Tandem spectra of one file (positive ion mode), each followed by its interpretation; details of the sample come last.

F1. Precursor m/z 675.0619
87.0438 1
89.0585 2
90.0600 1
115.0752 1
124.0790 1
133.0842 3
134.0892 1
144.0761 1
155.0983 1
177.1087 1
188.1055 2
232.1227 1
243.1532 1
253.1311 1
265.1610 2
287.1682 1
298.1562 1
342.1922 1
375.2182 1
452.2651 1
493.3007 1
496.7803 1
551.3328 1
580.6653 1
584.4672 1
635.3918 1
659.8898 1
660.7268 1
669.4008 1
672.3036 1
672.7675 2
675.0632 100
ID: No confident formula. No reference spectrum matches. RT = 771 s

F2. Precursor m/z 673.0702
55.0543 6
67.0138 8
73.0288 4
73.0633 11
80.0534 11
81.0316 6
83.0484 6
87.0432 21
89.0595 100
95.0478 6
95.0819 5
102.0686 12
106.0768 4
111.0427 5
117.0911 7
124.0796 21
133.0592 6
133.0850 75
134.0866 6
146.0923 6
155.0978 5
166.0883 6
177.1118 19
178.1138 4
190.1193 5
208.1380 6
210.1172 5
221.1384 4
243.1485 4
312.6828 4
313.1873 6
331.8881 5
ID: No confident formula. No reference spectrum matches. RT = 775 s

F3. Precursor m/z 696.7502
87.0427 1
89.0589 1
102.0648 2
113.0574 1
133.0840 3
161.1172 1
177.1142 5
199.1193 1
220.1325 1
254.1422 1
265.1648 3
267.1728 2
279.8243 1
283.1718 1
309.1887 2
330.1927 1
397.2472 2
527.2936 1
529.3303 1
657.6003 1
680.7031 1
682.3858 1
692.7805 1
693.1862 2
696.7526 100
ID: No confident formula. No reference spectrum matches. RT = 778 s

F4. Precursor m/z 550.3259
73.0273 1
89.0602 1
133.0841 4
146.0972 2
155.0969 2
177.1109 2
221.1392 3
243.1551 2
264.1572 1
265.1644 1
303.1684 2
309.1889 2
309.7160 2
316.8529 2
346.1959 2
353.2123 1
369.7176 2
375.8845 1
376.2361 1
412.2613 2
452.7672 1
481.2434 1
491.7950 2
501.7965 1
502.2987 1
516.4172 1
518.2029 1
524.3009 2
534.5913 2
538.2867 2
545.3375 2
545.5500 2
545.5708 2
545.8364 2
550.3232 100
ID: No confident formula. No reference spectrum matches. RT = 783 s

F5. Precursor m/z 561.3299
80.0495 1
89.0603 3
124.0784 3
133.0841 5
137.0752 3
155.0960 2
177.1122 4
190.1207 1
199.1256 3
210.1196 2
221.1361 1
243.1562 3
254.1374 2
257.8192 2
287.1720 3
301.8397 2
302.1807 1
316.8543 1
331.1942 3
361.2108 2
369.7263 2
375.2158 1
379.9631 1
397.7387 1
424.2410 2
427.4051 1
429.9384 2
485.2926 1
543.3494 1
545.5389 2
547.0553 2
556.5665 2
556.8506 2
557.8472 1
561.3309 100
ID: No confident formula. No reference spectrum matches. RT = 787 s

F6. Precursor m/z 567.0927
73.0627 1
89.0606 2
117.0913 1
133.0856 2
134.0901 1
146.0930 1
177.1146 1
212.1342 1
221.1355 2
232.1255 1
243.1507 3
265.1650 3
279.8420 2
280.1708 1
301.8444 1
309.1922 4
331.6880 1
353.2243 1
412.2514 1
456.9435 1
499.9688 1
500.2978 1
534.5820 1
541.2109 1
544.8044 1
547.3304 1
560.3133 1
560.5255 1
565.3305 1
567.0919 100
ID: No confident formula. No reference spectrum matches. RT = 788 s

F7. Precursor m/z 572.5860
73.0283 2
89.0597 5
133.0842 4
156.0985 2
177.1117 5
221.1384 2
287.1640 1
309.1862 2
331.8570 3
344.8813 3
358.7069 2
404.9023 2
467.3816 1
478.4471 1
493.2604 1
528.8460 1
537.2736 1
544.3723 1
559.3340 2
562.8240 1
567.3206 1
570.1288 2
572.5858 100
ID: No confident formula. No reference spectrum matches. RT = 788 s

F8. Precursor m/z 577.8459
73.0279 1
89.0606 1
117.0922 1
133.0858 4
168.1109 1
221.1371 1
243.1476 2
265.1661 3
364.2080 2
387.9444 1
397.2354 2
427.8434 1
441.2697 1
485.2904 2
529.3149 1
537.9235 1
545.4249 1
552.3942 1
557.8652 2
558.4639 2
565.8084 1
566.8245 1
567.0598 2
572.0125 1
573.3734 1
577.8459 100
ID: No confident formula. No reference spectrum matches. RT = 790 s

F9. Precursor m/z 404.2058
105.0696 10 C8H9+
387.1789 100 C22H27O6+
404.2057 94 C22H30NO6+ (precursor)
ID: Ion C22H30NO6+, likely [M+NH4]+ of C22H26O6; structure open. This scan alone may not settle the call. RT = 799 s.
Candidates for C22H26O6 [M+NH4]+, with the chance of each: Cc1ccc(C2OC3COC(c4ccc(C)cc4)OC3C(C(O)CO)O2)cc1: 42%; Cc1ccc(C2OCC(C(O)C(O)C3COC(c4ccc(C)cc4)O3)O2)cc1: 8%; Cc1ccccc1C1OC2COC(c3ccccc3C)OC2C(C(O)CO)O1: 4%; Cc1ccc(C2OCC(C3OC(c4ccc(C)cc4)OC3C(O)CO)O2)cc1: 3%; something else: 43%

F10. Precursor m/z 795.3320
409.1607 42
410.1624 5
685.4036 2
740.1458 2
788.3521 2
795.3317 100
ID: Ion C44H52NaO12+, likely [2M+Na]+ of C22H26O6; structure open. Another ion of the same compound would help confirm this. RT = 799 s

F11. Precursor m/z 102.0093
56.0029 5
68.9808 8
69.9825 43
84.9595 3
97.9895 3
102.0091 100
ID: Likely inorganic or metal-containing ion. This scan alone may not settle the call. RT = 807 s

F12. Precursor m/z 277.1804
57.0709 9 C4H9+
58.0725 6
84.9598 9
88.0726 5
91.0518 8
131.0838 8
147.1135 9
159.1197 17
177.0881 17
179.1054 9 C11H15O2+
183.1166 7 C14H15+
217.1558 6
221.1140 9
235.1351 7
235.1683 100 C15H23O2+
239.9738 7
261.1509 4
277.1781 90 C17H25O3+ (precursor)
ID: Tentative composition C17H25O3+. This scan alone may not settle the call. RT = 833 s

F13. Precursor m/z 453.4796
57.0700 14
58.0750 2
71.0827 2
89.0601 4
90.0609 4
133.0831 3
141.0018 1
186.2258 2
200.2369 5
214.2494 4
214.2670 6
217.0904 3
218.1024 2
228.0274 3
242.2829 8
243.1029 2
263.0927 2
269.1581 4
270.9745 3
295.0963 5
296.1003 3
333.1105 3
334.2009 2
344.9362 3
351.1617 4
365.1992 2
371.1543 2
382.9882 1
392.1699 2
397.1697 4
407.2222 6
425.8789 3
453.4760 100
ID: No confident formula. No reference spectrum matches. RT = 844 s

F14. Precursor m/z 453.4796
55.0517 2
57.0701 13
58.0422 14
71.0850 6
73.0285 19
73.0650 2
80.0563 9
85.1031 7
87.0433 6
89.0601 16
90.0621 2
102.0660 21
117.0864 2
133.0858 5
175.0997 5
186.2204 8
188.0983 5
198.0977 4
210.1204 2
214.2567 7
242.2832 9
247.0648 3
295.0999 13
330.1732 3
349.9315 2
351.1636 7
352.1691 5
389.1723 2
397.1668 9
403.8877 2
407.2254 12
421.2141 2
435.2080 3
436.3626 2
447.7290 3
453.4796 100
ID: No confident formula. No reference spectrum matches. RT = 874 s

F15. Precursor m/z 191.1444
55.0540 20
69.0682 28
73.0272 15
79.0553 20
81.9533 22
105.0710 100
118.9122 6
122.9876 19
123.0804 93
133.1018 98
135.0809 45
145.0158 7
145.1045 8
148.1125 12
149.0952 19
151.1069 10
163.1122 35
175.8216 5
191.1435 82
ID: Mass differences fit C2H4 to 163.1122, C4H8 to 135.0809. No confident formula. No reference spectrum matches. RT = 878 s

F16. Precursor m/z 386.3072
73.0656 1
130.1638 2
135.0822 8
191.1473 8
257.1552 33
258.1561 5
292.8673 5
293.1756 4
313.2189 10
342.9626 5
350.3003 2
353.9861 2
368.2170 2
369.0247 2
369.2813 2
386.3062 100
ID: Tentative composition C25H40NO2+. This scan alone may not settle the call. RT = 904 s

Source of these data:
Species: Mus musculus
Acquired on: 6545 Q-TOF LC/MS
Study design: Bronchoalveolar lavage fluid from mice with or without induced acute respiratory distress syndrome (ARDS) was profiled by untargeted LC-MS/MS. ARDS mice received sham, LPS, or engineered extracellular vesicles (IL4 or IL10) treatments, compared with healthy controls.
Latitude and longitude as deposited: 40.00 N, 83.02 W
Health: ARDS
Treatment: ARDS, engineered EVs (IL4)
Material: bronchoalveolar lavage fluid
Extract: chloroform-methanol-water (1:3:1)
Data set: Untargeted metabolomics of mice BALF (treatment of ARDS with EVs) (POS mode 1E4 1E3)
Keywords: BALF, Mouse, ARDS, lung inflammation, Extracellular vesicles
